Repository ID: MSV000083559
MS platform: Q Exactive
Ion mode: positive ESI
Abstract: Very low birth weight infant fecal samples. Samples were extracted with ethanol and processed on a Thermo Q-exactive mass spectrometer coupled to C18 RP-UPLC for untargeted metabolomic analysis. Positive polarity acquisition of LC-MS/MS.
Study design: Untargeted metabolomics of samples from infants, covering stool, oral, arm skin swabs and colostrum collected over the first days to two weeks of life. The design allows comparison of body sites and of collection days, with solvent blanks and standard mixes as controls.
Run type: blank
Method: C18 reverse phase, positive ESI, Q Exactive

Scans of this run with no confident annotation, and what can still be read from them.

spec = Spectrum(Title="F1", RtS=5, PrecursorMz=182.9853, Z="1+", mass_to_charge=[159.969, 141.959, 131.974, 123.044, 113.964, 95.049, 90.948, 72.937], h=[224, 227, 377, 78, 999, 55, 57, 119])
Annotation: Reads as inorganic or metal-containing ion.

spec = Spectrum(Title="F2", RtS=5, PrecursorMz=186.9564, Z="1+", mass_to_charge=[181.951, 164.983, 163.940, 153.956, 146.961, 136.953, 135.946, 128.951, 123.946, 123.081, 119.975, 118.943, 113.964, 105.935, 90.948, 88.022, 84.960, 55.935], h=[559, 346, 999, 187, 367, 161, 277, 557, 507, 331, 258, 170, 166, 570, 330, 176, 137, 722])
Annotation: Reads as inorganic or metal-containing ion.

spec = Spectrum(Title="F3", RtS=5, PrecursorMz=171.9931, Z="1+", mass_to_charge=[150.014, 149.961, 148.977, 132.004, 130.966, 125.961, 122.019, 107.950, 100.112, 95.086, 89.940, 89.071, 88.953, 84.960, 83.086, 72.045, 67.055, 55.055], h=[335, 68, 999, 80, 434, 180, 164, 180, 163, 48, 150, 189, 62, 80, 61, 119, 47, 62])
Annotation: Reads as inorganic or metal-containing ion.

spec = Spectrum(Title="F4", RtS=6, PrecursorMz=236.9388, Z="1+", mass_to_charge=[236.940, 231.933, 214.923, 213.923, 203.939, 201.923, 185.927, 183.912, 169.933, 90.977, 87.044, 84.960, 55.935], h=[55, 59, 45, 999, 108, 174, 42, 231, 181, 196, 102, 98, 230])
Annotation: Reads as inorganic or metal-containing ion.

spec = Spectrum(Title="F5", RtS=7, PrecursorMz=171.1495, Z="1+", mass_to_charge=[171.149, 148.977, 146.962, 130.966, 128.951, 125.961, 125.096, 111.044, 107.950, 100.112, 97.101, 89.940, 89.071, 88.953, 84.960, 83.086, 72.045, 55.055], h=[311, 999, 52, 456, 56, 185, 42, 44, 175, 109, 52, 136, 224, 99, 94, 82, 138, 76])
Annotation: Best ion formula, uncertain: C9H19N2O+. Much of the strong signal is not assigned to this ion.

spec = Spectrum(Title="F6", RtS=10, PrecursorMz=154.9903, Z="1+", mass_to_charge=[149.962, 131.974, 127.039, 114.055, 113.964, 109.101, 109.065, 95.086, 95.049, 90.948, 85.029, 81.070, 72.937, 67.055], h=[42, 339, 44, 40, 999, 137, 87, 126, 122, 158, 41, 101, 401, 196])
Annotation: Reads as iron adduct ion (FeC4H7N2O+).

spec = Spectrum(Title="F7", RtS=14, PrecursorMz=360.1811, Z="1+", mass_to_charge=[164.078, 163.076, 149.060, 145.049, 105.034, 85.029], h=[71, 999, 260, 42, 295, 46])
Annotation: Tentatively Di(propylene glycol) dibenzoate, CC(COCC(C)OC(=O)c1ccccc1)OC(=O)c1ccccc1 (C20H22O5, [M+NH4]+). Class: Benzene and substituted derivatives.
Peak assignments: 85.029: C4H5O2+ | 105.034: C7H5O+ | 145.049: C6H9O4+ | 149.060: C9H9O2+ | 163.076: C10H11O2+
Structure candidates for C20H22O5 [M+NH4]+, most likely first: Di(propylene glycol) dibenzoate, CC(COCC(C)OC(=O)c1ccccc1)OC(=O)c1ccccc1, p=0.61 | 2-(2-benzoyloxypropoxy)propyl benzoate, CC(COC(=O)c1ccccc1)OCC(C)OC(=O)c1ccccc1, p=0.14 | 2-(1-benzoyloxypropan-2-yloxy)propyl benzoate, CC(COC(=O)c1ccccc1)OC(C)COC(=O)c1ccccc1, p=0.06 | 3-(3-benzoyloxypropoxy)propyl benzoate, O=C(OCCCOCCCOC(=O)c1ccccc1)c1ccccc1, p=0.04 | other, p=0.15

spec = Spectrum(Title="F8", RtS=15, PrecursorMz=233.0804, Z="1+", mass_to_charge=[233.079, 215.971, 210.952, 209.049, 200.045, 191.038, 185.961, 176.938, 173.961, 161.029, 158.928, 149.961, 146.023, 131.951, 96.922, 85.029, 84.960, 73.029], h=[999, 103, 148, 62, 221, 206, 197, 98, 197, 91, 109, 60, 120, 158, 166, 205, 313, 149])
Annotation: Reads as metal adduct ion.

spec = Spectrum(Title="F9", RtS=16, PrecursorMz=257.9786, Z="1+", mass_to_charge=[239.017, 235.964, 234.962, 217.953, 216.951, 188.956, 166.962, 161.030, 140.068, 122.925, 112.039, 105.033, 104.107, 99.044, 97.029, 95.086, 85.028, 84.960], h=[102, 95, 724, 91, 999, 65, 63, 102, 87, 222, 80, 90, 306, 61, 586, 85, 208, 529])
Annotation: No confident match or formula.

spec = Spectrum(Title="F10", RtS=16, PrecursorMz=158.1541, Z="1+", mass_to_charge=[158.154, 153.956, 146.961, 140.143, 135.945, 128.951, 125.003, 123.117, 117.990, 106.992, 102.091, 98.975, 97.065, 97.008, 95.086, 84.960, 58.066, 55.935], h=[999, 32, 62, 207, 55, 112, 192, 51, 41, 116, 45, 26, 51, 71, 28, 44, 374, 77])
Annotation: Likely formula C9H19NO ([M+H]+, ion C9H20NO+).

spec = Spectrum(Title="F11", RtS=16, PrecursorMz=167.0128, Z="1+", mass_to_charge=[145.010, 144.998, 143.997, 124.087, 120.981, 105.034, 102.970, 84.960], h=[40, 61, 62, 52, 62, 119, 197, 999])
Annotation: Reads as inorganic or metal-containing ion.

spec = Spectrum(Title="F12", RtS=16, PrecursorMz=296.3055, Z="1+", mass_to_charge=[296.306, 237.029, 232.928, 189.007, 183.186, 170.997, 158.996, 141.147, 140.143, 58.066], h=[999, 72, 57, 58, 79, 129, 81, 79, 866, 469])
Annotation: Ranked ion formulas (unconfirmed): C18H38N3+ (score 0.19, explains 39%). Small ions: 140.143 C9H18N+, 58.066 C3H8N+.

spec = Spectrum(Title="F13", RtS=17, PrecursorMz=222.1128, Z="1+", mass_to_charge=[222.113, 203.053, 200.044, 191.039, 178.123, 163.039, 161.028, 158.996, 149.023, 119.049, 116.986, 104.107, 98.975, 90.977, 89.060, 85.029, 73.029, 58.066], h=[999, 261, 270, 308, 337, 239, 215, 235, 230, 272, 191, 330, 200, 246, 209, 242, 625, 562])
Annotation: Best ion formula, uncertain: C12H16NO3+.
Peak assignments: 58.066: C3H8N+ | 73.029: C3H5O2+ | 85.029: C4H5O2+ | 119.049: C8H7O+ | 149.023: C8H5O3+ (C4H11N lost) | 163.039: C9H7O3+ (C3H9N lost) | 178.123: C11H16NO+ (CO2 lost) | 222.113: C12H16NO3+ (precursor)

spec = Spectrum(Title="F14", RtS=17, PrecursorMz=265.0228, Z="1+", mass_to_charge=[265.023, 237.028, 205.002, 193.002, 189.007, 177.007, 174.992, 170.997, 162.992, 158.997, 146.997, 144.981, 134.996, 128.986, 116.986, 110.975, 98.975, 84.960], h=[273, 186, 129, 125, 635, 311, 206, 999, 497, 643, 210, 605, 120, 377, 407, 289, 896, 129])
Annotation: Reads as calcium adduct ion (CaC7H13O8+).

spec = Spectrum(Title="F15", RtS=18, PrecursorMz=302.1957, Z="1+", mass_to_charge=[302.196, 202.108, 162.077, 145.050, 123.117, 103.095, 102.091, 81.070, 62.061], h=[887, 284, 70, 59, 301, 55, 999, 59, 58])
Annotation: [M+H]+ of C15H27NO5; a weak lead is CC1(C)CC(OC(=O)CCC(=O)O)CC(C)(C)N1CCO or something close to it.
Peak assignments: 62.061: C2H8NO+ | 81.070: C6H9+ | 102.091: C5H12NO+ | 123.117: C9H15+ | 145.050: C6H9O4+ | 162.077: C6H12NO4+ | 202.108: C9H16NO4+ | 302.196: C15H28NO5+ (precursor)
Structure candidates for C15H27NO5 [M+H]+, most likely first: CC1(C)CC(O)CC(C)(C)N1CCOC(=O)CCC(=O)O, p=0.30 | CC1(C)CC(OC(=O)CCC(=O)O)CC(C)(C)N1CCO, p=0.30 | other, p=0.40

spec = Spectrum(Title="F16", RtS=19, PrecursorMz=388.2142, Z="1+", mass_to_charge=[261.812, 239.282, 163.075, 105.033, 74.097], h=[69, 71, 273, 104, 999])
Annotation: Ranked ion formulas (unconfirmed): C22H30NO5+ (score 0.14, explains 78%). Small ions: 74.097 C4H12N+.

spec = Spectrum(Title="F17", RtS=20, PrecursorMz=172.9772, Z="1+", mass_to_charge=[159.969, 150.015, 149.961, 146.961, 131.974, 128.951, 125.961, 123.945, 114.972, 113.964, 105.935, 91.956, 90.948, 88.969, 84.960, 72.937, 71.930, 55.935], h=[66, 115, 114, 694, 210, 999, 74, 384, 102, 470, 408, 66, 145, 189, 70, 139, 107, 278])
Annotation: Reads as inorganic or metal-containing ion.

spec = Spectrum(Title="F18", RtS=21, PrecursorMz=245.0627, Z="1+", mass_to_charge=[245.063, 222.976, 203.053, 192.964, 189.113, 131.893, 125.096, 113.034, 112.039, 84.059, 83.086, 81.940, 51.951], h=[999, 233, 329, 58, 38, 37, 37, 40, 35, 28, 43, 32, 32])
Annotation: Best ion formula, uncertain: C8H14NaO7+. This scan alone may not settle the call.

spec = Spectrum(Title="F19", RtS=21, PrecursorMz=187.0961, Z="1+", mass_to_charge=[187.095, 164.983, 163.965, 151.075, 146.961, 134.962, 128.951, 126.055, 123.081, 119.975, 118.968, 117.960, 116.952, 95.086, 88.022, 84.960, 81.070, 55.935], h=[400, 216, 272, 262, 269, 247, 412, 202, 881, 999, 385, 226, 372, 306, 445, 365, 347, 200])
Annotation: Likely formula C9H14O4 ([M+H]+, ion C9H15O4+). Much of the strong signal is not assigned to this ion.

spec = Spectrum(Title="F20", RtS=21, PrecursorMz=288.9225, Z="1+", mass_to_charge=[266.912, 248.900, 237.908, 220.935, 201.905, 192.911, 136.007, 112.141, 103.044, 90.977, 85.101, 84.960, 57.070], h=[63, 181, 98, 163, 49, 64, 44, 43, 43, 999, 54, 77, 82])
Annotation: Reads as inorganic or metal-containing ion.

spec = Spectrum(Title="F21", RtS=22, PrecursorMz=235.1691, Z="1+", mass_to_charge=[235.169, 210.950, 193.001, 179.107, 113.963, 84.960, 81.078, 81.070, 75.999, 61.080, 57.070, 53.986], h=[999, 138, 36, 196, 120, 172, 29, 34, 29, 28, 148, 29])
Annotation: Likely 3,5-Ditert-butyl-4-hydroxybenzaldehyde, CC(C)(C)c1cc(C=O)cc(C(C)(C)C)c1O (C15H22O2, [M+H]+).

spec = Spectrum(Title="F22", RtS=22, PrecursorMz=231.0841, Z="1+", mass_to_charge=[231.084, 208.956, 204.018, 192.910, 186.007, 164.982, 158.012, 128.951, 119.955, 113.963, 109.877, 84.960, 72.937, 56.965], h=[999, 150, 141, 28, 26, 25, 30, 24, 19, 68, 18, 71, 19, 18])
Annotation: Best ion formula, uncertain: C8H16NaO6+. This scan alone may not settle the call.

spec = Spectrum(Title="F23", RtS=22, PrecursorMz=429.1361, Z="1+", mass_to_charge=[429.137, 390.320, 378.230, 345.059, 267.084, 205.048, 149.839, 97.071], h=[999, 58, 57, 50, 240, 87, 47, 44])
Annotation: Likely formula C17H26O11 ([M+Na]+, ion C17H26NaO11+).
Peak assignments: 205.048: C9H10NaO4+ | 267.084: C11H16NaO6+ | 429.137: C17H26NaO11+ (precursor)

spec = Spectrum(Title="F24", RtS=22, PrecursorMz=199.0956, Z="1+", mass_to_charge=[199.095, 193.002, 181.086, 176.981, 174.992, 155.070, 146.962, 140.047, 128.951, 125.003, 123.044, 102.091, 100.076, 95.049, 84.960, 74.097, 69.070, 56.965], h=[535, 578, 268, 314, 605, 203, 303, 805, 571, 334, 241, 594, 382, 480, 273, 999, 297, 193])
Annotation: Best ion formula, uncertain: C8H16NaO4+. This scan alone may not settle the call. Much of the strong signal is not assigned to this ion.

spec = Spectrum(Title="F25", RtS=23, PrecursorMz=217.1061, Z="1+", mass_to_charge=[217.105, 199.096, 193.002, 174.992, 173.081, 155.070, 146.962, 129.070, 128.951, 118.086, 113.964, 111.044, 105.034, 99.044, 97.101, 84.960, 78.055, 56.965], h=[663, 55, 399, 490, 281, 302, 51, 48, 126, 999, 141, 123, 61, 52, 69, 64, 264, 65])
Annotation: Best ion formula, uncertain: C9H14N4NaO+. This scan alone may not settle the call.
